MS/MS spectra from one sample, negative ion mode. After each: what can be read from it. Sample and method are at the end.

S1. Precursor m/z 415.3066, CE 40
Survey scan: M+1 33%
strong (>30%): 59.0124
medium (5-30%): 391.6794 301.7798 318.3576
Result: Tentative composition C23H43O6-. A better scan would help confirm this. Retention time: 1.2 min.

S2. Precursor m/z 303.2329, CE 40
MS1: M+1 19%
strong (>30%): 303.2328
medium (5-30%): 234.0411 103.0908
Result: Composition C20H31O2-; not identified further. A better scan would help confirm this. Retention time: 1.4 min.

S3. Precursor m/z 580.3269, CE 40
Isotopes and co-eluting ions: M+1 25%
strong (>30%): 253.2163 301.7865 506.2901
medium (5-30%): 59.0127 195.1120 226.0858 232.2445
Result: Composition C27H51NO10P-; not identified further. Retention time: 1.2 min.

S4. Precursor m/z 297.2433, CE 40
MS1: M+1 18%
strong (>30%): 297.2433 [precursor]
medium (5-30%): 251.2384 [C17H31O-] 183.0117
weak (<5%): 95.8563
Result: Tentative composition C18H33O3-. Retention time: 1.4 min.

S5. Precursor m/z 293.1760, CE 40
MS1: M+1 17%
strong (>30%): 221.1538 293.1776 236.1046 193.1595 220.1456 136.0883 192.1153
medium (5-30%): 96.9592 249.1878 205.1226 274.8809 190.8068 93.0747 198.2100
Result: Tentative formulas, best first: C17H25O4- (score 0.83, explains 48%). If C17H25O4-: peaks explained: 221.1538 C14H21O2-, 205.1226 C13H17O2-, 193.1595 C13H21O-. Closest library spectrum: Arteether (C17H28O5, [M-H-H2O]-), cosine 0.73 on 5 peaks; too weak to name it. Retention time: 1.4 min.

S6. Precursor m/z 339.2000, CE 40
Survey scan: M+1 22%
strong (>30%): 339.1997 [precursor] 183.0116 [C8H7O3S-]
weak (<5%): 301.7890 254.0828
Result: Tentative composition C19H31O3S-. A better scan would help confirm this. Retention time: 1.2 min.
Possible structures for C19H32O3S [M-H]- (probability): 4-tridecan-3-ylbenzenesulfonic acid, CCCCCCCCCCC(CC)c1ccc(S(=O)(=O)O)cc1, p=8% | 4-tridecan-6-ylbenzenesulfonic acid, CCCCCCCC(CCCCC)c1ccc(S(=O)(=O)O)cc1, p=3% | 4-tridecylbenzenesulfonic acid, CCCCCCCCCCCCCc1ccc(S(=O)(=O)O)cc1, p=3% | other, p=86%

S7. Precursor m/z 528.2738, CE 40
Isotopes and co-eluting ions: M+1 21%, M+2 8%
strong (>30%): 303.2328 [C20H31O2-] 301.7961
medium (5-30%): 78.9579 248.1129 64.9877 [HO4-]
Result: Ion C26H43NO8P-, likely [M-H]- of C26H44NO8P; structure open. Class: Glycerophospholipids. A better scan would help confirm this. Retention time: 1.4 min.
Possible structures for C26H44NO8P [M-H]- (probability): CCCCCC=CCC=CCC=CCC=CCCCC(=O)OC(COC=O)COP(=O)(O)OCCN (in silico), p=9% | CCCCCC=CCC=CCC=CCC=CCCCC(=O)OCC(COP(=O)(O)OCCN)OC=O (in silico), p=4% | other, p=87%

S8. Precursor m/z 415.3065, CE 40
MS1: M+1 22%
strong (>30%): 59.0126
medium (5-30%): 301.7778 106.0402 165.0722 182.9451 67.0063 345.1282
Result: Tentative composition C23H43O6-. A better scan would help confirm this. Retention time: 1.3 min.

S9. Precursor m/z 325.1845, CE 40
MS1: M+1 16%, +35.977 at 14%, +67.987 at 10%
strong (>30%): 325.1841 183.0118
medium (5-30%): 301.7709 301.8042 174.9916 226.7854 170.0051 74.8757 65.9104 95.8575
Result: Tentatively Dodecylbenzenesulfonic acid, CCCCCCCCCCCCc1ccc(S(=O)(=O)O)cc1 or a related isomer (C18H30O3S, [M-H]-). Retention time: 1.3 min.

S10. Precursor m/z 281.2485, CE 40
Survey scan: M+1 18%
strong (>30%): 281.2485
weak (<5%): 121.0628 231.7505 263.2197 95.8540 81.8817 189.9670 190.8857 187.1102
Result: Tentative composition C18H33O2-. A better scan would help confirm this. Retention time: 1.2 min.

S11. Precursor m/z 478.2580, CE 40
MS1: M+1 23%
strong (>30%): 253.2173 [C16H29O2-]
medium (5-30%): 78.9578 64.8960 101.8694
Result: Tentatively CCCCCCC=CCCCCCCCC(=O)OCCCOP(=O)(O)OCC(N)C(=O)O or a related isomer (C22H42NO8P, [M-H]-). Retention time: 1.2 min.
Possible structures for C22H42NO8P [M-H]- (probability): CCCCCCC=CCCCCCCCC(=O)OCCCOP(=O)(O)OCC(N)C(=O)O, p=35% | CCCCCC=CCCCCCCCC(=O)NCCOP(=O)(O)OCC(O)COC(C)=O, p=3% | other, p=62%

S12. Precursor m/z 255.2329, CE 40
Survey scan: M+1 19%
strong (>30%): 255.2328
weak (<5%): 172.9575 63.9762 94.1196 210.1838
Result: Tentative composition C16H31O2-. A better scan would help confirm this. Retention time: 1.3 min.

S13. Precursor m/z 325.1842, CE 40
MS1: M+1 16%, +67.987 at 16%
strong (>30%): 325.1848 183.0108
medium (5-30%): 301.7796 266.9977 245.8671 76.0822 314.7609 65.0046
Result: Tentative composition C18H29O3S-. A better scan would help confirm this. Retention time: 1.2 min.

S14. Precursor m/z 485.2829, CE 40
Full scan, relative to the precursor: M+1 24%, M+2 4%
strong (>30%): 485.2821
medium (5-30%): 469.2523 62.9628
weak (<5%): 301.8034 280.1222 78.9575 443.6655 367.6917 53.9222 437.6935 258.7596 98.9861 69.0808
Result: Tentative composition C29H42O4P-. Retention time: 1.3 min.

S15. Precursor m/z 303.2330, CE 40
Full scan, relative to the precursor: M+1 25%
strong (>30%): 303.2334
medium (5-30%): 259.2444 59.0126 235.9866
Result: Composition C20H31O2-; not identified further. A better scan would help confirm this. Retention time: 1.2 min.

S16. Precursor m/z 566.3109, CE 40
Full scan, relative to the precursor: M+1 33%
strong (>30%): 253.2173 [C16H29O2-] 506.2896 [C24H45NO8P-]
medium (5-30%): 301.7924 233.9798 [C6H5NO7P-] 58.9281 111.0653 181.9365 197.9433 53.9040
Result: Tentative composition C26H49NO10P-. Retention time: 1.2 min.

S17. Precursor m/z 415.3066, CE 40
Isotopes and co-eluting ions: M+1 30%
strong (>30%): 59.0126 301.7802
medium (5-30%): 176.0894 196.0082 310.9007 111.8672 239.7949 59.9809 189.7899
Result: Tentative composition C23H43O6-. A better scan would help confirm this. Some main peaks are unassigned, so the spectrum may be mixed. Retention time: 1.3 min.

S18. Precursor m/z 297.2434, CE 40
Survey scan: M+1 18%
strong (>30%): 297.2434 [precursor]
medium (5-30%): 251.2384 [C17H31O-] 183.0111
weak (<5%): 155.0270 103.0622
Result: Tentative composition C18H33O3-. Retention time: 1.3 min.

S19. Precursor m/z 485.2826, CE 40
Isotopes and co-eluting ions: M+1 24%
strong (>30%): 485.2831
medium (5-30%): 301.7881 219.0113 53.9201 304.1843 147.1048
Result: Tentative composition C29H42O4P-. A better scan would help confirm this. Retention time: 1.4 min.

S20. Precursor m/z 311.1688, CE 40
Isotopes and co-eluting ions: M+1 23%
strong (>30%): 311.1684 [precursor] 183.0116 [C8H7O3S-]
medium (5-30%): 301.7822 56.9822
Result: Tentatively C11-LAS, CCCCCCC(CCCC)c1ccc(S(=O)(=O)O)cc1 or a related isomer (C17H28O3S, [M-H]-). Retention time: 1.4 min.
Possible structures for C17H28O3S [M-H]- (probability): 4-undecan-3-ylbenzenesulfonic acid, CCCCCCCCC(CC)c1ccc(S(=O)(=O)O)cc1, p=12% | C11-LAS, CCCCCCC(CCCC)c1ccc(S(=O)(=O)O)cc1, p=4% | other, p=84%

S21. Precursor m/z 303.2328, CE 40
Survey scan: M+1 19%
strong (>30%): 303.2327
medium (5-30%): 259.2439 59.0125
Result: Composition C20H31O2-; not identified further. A better scan would help confirm this. Retention time: 1.3 min.

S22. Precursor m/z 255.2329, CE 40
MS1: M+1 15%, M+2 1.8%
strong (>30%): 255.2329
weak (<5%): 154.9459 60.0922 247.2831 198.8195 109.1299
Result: Tentative composition C16H31O2-. A better scan would help confirm this. Retention time: 1.3 min.

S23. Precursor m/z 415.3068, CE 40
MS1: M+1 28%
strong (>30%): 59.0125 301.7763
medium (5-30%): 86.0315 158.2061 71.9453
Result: Tentative composition C23H43O6-. A better scan would help confirm this. Retention time: 1.4 min.

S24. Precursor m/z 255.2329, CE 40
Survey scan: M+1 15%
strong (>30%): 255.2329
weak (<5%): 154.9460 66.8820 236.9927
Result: Tentative composition C16H31O2-. A better scan would help confirm this. Retention time: 1.4 min.

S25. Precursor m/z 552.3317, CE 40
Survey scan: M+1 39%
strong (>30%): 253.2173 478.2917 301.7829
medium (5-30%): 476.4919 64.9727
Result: Tentative composition C26H51NO9P-. Retention time: 1.2 min.

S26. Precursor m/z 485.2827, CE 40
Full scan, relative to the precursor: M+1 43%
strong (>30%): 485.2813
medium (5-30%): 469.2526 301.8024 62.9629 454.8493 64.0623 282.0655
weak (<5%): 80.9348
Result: Tentative composition C29H42O4P-. A better scan would help confirm this. Retention time: 1.3 min.

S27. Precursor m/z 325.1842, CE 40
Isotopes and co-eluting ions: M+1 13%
strong (>30%): 325.1846 [precursor] 183.0115 [C8H7O3S-]
medium (5-30%): 301.7944 104.8483 200.0580
Result: Tentatively 4-dodecan-3-ylbenzenesulfonic acid, CCCCCCCCCC(CC)c1ccc(S(=O)(=O)O)cc1 or a related isomer (C18H30O3S, [M-H]-). Class: Benzene and substituted derivatives. A better scan would help confirm this. Retention time: 1.4 min.
Possible structures for C18H30O3S [M-H]- (probability): 4-dodecan-3-ylbenzenesulfonic acid, CCCCCCCCCC(CC)c1ccc(S(=O)(=O)O)cc1, p=22% | Dodecylbenzenesulfonic acid, CCCCCCCCCCCCc1ccc(S(=O)(=O)O)cc1, p=7% | 4-dodecan-4-ylbenzenesulfonic acid, CCCCCCCCC(CCC)c1ccc(S(=O)(=O)O)cc1, p=5% | 4-dodecan-6-ylbenzenesulfonic acid, CCCCCCC(CCCCC)c1ccc(S(=O)(=O)O)cc1, p=5% | 4-dodecan-5-ylbenzenesulfonic acid, CCCCCCCC(CCCC)c1ccc(S(=O)(=O)O)cc1, p=5% | other, p=56%

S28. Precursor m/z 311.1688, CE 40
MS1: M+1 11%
strong (>30%): 311.1687 [precursor] 183.0118 [C8H7O3S-]
medium (5-30%): 301.7913 290.1884
Result: Tentative composition C17H27O3S-. Retention time: 1.3 min.
Possible structures for C17H28O3S [M-H]- (probability): 4-undecan-3-ylbenzenesulfonic acid, CCCCCCCCC(CC)c1ccc(S(=O)(=O)O)cc1, p=9% | 4-undecylbenzenesulfonic acid, CCCCCCCCCCCc1ccc(S(=O)(=O)O)cc1, p=3% | other, p=88%

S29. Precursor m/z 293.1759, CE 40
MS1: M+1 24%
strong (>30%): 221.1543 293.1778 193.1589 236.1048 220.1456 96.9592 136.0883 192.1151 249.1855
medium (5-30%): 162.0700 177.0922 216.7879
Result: Losses from the precursor: CO2 to 249.1855. Retention time: 1.3 min.

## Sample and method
Species: Homo sapiens
Acquired on: Thermo Q Exactive HF hybrid Orbitrap
Material: A549 cells
Time: 4 days
Strain: A549
Treatment: mock infection (DMEM only)
Data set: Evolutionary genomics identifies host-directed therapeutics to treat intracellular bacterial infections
